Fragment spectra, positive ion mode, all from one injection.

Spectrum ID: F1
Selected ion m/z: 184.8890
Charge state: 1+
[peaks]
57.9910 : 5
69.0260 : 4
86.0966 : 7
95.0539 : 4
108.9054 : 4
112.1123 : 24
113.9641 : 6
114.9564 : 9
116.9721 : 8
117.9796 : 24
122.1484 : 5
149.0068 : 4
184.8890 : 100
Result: Reads as inorganic or metal-containing ion. A better scan would help confirm this. Confidence 0.78. Observed at 5.8 min.

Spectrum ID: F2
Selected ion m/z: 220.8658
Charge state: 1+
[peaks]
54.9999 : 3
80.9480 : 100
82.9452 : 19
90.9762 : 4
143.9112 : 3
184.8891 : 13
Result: Reads as inorganic or metal-containing ion. Confidence 0.80. Observed at 5.8 min.

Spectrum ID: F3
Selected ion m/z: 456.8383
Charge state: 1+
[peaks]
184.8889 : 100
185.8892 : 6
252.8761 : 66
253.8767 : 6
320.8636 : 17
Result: Reads as inorganic or metal-containing ion. Confidence 0.80. Observed at 5.8 min.

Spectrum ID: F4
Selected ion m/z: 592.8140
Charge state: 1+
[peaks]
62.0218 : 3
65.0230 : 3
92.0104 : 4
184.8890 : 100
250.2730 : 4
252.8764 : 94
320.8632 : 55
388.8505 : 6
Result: Reads as inorganic or metal-containing ion. Confidence 0.80. Observed at 5.9 min.

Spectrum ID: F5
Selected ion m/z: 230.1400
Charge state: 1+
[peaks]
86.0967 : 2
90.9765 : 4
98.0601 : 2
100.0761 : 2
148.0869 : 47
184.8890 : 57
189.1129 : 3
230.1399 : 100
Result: Composition C12H16N5+; not identified further. A better scan would help confirm this. Observed at 5.9 min.

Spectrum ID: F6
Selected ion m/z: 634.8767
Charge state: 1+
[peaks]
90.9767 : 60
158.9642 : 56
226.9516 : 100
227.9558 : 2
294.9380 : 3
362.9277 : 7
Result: Reads as inorganic or metal-containing ion. Confidence 0.80. Observed at 5.9 min.

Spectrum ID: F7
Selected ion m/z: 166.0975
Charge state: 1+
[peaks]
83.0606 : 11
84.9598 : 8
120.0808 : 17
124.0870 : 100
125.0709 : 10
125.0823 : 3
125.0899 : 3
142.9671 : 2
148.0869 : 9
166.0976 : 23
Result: Likely formula C8H11N3O ([M+H]+, ion C8H12N3O+). Confidence 0.85. Observed at 5.9 min.
Peaks: m/z 166.0976 C8H12N3O+ precursor; m/z 148.0869 C8H10N3+ loss of H2O; m/z 125.0709 C6H9N2O+ loss of C2H3N; m/z 124.0870 C6H10N3+ loss of C2H2O; m/z 83.0606 C4H7N2+ loss of C4H5NO

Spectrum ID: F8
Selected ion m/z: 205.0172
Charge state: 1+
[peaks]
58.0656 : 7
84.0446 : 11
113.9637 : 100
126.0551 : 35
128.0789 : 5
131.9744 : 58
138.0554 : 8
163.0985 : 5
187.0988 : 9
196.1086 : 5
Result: Reads as inorganic or metal-containing ion. A better scan would help confirm this. Confidence 0.78. Observed at 5.9 min.

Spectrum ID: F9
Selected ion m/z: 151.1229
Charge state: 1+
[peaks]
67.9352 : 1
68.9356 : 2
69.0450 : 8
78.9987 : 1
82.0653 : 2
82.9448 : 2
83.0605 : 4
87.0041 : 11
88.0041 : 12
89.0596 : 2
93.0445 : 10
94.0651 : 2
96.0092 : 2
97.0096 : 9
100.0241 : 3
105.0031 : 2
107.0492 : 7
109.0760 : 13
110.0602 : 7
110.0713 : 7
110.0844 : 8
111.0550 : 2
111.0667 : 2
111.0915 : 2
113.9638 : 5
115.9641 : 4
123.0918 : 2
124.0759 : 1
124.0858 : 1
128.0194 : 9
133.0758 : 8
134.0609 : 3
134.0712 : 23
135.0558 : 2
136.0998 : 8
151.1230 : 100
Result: Best ion formula, uncertain: C9H15N2+. This spectrum alone may not be enough to confirm it. Observed at 5.9 min.

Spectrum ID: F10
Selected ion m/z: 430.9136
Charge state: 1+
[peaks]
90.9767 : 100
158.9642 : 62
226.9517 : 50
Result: Likely salt cluster ion: C6H6O12Na7+. Confidence 0.84. Observed at 5.9 min.

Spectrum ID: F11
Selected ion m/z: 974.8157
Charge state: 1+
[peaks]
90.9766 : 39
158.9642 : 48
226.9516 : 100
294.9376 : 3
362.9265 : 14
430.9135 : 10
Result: Likely salt cluster ion: C14H10O24F6Na13+. Confidence 0.88. Observed at 5.9 min.

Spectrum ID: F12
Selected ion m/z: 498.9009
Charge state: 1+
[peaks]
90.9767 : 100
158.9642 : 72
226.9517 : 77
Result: Likely salt cluster ion: C7H3O10F6Na6+. Confidence 0.96. Observed at 5.9 min.

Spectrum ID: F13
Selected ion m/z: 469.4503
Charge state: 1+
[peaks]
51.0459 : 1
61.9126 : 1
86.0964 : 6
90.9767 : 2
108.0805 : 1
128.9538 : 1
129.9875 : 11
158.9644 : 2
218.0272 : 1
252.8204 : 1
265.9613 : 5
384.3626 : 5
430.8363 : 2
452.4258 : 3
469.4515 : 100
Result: Neutral losses: NH3 to 452.4258. Low-mass fragments fit 108.0805 C7H10N+, 86.0964 C5H12N+. No confident formula. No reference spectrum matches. Observed at 6.0 min.

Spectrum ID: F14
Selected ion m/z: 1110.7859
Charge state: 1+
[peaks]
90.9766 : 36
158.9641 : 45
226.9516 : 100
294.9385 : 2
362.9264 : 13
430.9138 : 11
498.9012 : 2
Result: Likely salt cluster ion: C16H12O28F6Na15+. Confidence 0.89. Observed at 6.0 min.

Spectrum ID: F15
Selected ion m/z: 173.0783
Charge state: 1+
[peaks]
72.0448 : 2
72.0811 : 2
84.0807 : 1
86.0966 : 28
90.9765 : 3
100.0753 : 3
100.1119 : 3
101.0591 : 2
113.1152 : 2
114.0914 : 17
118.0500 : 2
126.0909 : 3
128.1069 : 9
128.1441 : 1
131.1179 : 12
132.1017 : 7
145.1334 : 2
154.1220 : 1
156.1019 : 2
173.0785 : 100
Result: Low-mass fragments fit 118.0500 C4H8NO3+. No confident formula. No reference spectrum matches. Observed at 6.0 min.

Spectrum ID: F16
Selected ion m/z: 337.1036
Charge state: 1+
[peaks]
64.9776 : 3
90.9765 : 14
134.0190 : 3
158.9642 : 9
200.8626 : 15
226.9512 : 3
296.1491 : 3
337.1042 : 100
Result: Best ion formula, uncertain: C18H18NaO5+. Another ion of the same compound would help confirm this. Observed at 6.0 min.

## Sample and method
MS platform: Q Exactive
Study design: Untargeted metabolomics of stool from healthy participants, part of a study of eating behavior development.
Run type: blank
Method: C18 RP-UHPLC, Q Exactive, positive mode
Title: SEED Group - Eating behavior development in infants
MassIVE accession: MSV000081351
